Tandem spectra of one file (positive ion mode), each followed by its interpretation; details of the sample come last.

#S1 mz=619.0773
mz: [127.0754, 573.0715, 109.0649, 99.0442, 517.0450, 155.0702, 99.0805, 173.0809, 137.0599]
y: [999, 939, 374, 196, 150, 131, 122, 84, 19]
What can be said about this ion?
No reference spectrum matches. Tentative formulas, best first: C23H23O20+, score 0.76; C16H28O23P+, score 0.09; C21H24NaO20+, score 0.08. The first would be C23H22O20 as [M+H]+. Under C23H23O20+: fragment formulas: 573.0715 C22H21O18+, 517.0450 C19H17O17+, 173.0809 C8H13O4+, 155.0702 C8H11O3+, 127.0754 C7H11O2+, 109.0649 C7H9O+, 99.0805 C6H11O+, 99.0442 C5H7O2+. Mass differences fit CH2O2 to 573.0715. Retention 16.8 min.

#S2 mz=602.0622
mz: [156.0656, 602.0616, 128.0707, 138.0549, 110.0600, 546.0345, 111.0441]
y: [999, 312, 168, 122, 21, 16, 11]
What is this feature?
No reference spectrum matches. Tentative formulas, best first: C22H20NO19+, score 0.49. Fragments with one fitting formula: 156.0656 C7H10NO3+, 138.0549 C7H8NO2+, 128.0707 C6H10NO2+. Retention 17.2 min.

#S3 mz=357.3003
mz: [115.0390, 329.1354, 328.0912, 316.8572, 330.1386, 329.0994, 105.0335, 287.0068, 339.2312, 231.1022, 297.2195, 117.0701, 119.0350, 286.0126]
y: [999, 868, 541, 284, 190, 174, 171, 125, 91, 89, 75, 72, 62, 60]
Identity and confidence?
Likely formula C21H40O4 ([M+H]+, ion C21H41O4+). Retention 17.2 min.

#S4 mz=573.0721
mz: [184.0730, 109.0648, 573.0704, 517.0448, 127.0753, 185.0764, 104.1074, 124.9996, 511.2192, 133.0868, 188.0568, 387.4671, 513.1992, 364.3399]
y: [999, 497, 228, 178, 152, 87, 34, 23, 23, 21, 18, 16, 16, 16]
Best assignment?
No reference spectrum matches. No confident formula. Fragments with one fitting formula: 127.0753 C7H11O2+, 109.0648 C7H9O+. Retention 17.4 min.

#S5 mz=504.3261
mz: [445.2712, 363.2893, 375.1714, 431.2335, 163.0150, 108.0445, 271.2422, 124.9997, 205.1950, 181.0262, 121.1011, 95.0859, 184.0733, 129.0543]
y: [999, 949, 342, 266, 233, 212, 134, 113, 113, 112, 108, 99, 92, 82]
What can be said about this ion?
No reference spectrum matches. No confident formula. Fragments with one fitting formula: 121.1011 C9H13+, 108.0445 C6H6NO+, 95.0859 C7H11+. Retention 17.5 min.

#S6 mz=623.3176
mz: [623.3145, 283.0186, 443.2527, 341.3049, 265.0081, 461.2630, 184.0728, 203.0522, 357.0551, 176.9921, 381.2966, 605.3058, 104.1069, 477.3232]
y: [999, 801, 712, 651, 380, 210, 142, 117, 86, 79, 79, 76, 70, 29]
annotation: ["precursor", "C6H13NaO9P+", "C21H41NaO6P+ loss of C6H12O6", "C21H41O3+", "C6H11NaO8P+", "C21H43NaO7P+ loss of C6H10O5", "C9H12O4+•", "C6H12NaO6+", "C9H19NaO11P+", "C3H7NaO5P+", "C21H42NaO4+", "C27H51NaO11P+ loss of H2O", null, null]
Annotation?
Tentatively the lipid LPI 18:0 (C27H53O12P, [M+Na]+). Retention 17.6 min.

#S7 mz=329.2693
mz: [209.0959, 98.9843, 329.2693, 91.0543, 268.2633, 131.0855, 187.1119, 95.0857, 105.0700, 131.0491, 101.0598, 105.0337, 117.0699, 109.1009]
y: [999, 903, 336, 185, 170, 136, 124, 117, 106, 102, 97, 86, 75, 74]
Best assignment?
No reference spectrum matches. No confident formula. Fragments with one fitting formula: 117.0699 C9H9+, 109.1009 C8H13+, 105.0700 C8H9+, 101.0598 C5H9O2+, 95.0857 C7H11+, 91.0543 C7H7+. Commonly read as 91.0543 (benzyl or tropylium), though other structures fit. Retention 17.6 min.

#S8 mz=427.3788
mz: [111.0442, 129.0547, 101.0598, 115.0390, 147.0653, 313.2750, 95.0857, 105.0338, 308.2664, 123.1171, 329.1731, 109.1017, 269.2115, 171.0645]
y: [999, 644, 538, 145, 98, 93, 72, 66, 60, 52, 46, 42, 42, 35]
annotation: ["C6H7O2+", "C6H9O3+", "C5H9O2+", "C5H7O3+", "C6H11O4+", "C19H37O3+ loss of C7H14O", "C7H11+", "C7H5O+", null, "C9H15+", null, "C8H13+", "C16H29O3+ loss of C10H22O", null]
Best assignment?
Likely formula C26H50O4 ([M+H]+, ion C26H51O4+). Retention 17.7 min.
Chance of each structure for C26H50O4 [M+H]+: 0.21 bis(8-methylnonyl) hexanedioate, CC(C)CCCCCCCOC(=O)CCCCC(=O)OCCCCCCCC(C)C; 0.08 didecyl hexanedioate, CCCCCCCCCCOC(=O)CCCCC(=O)OCCCCCCCCCC; 0.03 bis(5-methyl-2-propan-2-ylhexyl) hexanedioate, CC(C)CCC(COC(=O)CCCCC(=O)OCC(CCC(C)C)C(C)C)C(C)C; 0.68 not listed

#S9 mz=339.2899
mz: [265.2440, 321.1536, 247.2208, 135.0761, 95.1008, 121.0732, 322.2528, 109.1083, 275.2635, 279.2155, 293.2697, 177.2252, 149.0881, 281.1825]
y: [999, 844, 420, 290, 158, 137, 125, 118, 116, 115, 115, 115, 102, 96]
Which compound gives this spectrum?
Composition C21H39O3+; not identified further. This scan alone may not settle the call. Some main peaks are unassigned, so the spectrum may be mixed. Retention 17.9 min.

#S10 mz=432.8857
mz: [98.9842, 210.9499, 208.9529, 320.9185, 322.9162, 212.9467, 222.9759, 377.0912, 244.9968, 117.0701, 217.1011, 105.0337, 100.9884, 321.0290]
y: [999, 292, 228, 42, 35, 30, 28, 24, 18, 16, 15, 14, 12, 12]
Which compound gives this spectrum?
Likely inorganic or metal-containing ion. Retention 17.9 min.

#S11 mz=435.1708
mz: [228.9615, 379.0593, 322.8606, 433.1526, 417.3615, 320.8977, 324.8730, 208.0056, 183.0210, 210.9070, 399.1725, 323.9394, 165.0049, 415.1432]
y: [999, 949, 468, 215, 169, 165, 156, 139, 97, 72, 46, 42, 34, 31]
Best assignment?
Ion formula probably C19H33O7P2+. This scan alone may not settle the call. Retention 18.1 min.

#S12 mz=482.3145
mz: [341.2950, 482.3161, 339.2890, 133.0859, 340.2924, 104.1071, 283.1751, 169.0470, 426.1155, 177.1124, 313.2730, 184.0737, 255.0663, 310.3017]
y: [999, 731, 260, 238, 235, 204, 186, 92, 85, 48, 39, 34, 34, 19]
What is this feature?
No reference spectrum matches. No confident formula. Mass differences fit C2H8NO4P to 341.2950. Fragments with one fitting formula: 133.0859 C6H13O3+, 104.1071 C5H14NO+. Commonly read as 133.0859 (polyethylene glycol unit), 104.1071 (choline), though other structures fit. Retention 18.2 min.

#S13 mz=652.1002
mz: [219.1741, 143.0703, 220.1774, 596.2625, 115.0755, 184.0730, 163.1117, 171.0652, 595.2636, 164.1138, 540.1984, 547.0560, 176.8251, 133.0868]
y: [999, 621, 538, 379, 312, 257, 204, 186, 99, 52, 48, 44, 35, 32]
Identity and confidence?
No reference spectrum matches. No confident formula. Fragments with one fitting formula: 143.0703 C7H11O3+, 115.0755 C6H11O2+. Retention 18.2 min.

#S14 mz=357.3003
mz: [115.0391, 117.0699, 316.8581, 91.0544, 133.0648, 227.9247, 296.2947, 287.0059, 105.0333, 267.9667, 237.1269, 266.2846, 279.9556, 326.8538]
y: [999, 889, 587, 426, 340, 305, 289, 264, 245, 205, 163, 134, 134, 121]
annotation: ["C5H7O3+", "C9H9+", null, "C7H7+", "C9H9O+", null, null, null, "C7H5O+", null, null, null, null, null]
Best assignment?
Ion formula probably C21H41O4+. This scan alone may not settle the call. Retention 18.5 min.

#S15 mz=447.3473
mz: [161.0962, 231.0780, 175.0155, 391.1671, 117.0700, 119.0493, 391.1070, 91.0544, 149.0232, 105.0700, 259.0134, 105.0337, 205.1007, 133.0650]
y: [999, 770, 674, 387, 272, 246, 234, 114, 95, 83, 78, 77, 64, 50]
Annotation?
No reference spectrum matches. No confident formula. Fragments with one fitting formula: 117.0700 C9H9+, 105.0700 C8H9+, 91.0544 C7H7+. Retention 18.6 min.

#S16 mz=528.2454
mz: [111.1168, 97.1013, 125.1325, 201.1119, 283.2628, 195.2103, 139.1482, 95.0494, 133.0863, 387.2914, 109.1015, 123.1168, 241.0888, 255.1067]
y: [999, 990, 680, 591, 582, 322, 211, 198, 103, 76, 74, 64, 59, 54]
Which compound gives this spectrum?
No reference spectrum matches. Tentative formulas, best first: C25H38NO11+, score 0.76. The first would be C25H34O11 as [M+NH4]+. Under C25H38NO11+: fragments: 255.1067 C9H19O8+, 201.1119 C10H17O4+, 195.2103 C14H27+, 139.1482 C10H19+, 133.0863 C6H13O3+, 125.1325 C9H17+, 123.1168 C9H15+, 111.1168 C8H15+, 109.1015 C8H13+, 97.1013 C7H13+, 95.0494 C6H7O+. Retention 18.7 min.

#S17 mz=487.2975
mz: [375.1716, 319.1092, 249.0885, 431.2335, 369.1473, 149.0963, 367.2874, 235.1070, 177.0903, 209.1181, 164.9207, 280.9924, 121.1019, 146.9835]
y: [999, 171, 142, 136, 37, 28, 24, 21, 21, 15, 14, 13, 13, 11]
annotation: ["C21H28O4P+ loss of C8H16", "C17H20O4P+ loss of C12H24", null, "C25H36O4P+ loss of C4H8", null, null, null, null, null, null, null, null, null, null]
Annotation?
Likely formula C29H43O4P ([M+H]+, ion C29H44O4P+). Class: Organic phosphoric acids and derivatives. Retention 18.7 min.
Chance of each structure for C29H43O4P [M+H]+: 0.32 CC(C)(C)c1cc2c(c(C(C)(C)C)c1)OP(=O)(O)Oc1c(cc(C(C)(C)C)cc1C(C)(C)C)C2; 0.04 CC(C)(C)c1ccc2c(C(C)(C)C)c1Cc1c(C(C)(C)C)ccc(c1C(C)(C)C)OP(=O)(O)O2; 0.04 COP1(=O)Oc2c(cc(C(C)(C)C)cc2C(C)(C)C)-c2cc(C(C)(C)C)cc(C(C)(C)C)c2O1; 0.04 CC(C)(C)c1cc2c(c(C(C)(C)C)c1)Cc1c(cc(C(C)(C)C)cc1C(C)(C)C)OP(=O)(O)O2; 0.56 not listed

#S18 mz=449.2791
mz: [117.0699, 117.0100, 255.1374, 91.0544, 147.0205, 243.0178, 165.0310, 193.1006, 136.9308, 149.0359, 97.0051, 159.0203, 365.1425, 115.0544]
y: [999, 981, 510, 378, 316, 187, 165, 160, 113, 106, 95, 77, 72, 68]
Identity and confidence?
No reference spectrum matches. No confident formula. Fragments with one fitting formula: 117.0699 C9H9+, 115.0544 C9H7+, 91.0544 C7H7+. Commonly read as 91.0544 (benzyl or tropylium), though other structures fit. Retention 18.8 min.

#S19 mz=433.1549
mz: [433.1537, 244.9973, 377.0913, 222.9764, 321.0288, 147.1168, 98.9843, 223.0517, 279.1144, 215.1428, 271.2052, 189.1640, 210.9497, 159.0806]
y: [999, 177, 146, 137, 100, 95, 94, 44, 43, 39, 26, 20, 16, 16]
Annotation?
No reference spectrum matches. No confident formula. Mass differences fit C4H8 to 377.0913. Fragments with one fitting formula: 147.1168 C11H15+. Retention 18.9 min.

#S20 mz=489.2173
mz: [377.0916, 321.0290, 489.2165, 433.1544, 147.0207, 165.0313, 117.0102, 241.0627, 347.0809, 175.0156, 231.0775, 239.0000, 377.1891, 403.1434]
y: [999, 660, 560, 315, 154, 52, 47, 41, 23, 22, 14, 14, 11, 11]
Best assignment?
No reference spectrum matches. Tentative formulas, best first: C28H35NaO4P+, score 0.10. Mass differences fit C4H8 to 433.1544. Retention 18.9 min.

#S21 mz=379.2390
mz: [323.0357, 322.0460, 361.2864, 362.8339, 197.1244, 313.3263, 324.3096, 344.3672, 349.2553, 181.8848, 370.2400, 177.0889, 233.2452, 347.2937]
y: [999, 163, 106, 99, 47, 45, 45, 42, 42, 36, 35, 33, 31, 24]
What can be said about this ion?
Composition C24H31N2O2+; not identified further. This scan alone may not settle the call. Some main peaks are unassigned, so the spectrum may be mixed. Retention 18.9 min.

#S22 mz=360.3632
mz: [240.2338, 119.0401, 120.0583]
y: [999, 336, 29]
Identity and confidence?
Ion formula probably C25H46N+. Retention 19.1 min.

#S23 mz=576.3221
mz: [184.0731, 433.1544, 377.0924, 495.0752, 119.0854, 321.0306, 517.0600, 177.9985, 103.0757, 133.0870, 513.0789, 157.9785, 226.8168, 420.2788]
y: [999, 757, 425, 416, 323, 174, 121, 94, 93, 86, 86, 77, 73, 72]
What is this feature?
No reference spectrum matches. No confident formula. Fragments with one fitting formula: 119.0854 C9H11+, 103.0757 C5H11O2+. Retention 19.2 min.

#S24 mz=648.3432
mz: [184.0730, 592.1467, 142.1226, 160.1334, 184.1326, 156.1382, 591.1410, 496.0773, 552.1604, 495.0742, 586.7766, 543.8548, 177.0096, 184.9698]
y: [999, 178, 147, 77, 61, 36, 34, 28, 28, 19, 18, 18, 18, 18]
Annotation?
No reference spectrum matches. No confident formula. Fragments with one fitting formula: 160.1334 C8H18NO2+, 142.1226 C8H16NO+. Retention 19.4 min.

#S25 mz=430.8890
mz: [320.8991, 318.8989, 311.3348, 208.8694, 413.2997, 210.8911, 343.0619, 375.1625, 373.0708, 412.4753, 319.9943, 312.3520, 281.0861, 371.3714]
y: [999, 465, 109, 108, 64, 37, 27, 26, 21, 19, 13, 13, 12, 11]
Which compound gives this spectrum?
Likely inorganic or metal-containing ion. This scan alone may not settle the call. Retention 19.5 min.

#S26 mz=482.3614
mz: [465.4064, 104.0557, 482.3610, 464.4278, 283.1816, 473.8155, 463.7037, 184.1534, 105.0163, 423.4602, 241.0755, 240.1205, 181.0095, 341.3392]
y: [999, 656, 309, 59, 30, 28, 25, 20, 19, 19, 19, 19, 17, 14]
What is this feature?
Composition C24H53NO6P+; not identified further. This scan alone may not settle the call. Retention 19.6 min.

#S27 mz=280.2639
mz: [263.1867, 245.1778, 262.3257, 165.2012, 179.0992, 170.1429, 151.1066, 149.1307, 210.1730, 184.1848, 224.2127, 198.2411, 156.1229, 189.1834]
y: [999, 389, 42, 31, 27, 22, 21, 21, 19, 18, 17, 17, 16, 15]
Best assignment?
Composition C18H34NO+; not identified further. This scan alone may not settle the call. Some main peaks are unassigned, so the spectrum may be mixed. Retention 19.6 min.

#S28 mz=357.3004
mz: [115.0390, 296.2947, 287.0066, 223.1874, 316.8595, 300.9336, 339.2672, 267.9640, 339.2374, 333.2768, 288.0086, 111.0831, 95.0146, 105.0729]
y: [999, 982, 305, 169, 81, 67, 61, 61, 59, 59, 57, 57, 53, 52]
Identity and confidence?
Ion formula probably C21H41O4+. This scan alone may not settle the call. Retention 19.9 min.

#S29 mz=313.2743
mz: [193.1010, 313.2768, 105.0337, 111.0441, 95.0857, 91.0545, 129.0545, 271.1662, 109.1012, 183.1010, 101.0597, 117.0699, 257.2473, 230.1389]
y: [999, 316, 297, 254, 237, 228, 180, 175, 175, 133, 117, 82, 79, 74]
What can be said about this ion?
Composition C19H37O3+; not identified further. This scan alone may not settle the call. Retention 20.0 min.

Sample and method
Species: Homo sapiens
Mass spectrometer: LTQ Orbitrap Velos
Study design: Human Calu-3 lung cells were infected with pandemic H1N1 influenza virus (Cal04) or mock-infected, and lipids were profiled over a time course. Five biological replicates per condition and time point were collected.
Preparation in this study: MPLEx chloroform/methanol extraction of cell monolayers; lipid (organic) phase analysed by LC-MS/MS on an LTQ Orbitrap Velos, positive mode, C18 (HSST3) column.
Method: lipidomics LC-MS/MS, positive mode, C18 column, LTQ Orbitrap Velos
Treatment: mock infection
Extract: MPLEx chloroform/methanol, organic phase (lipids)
Strain: Calu-3
Material: cultured lung cells, lipid extract
Time: 0 h
Study: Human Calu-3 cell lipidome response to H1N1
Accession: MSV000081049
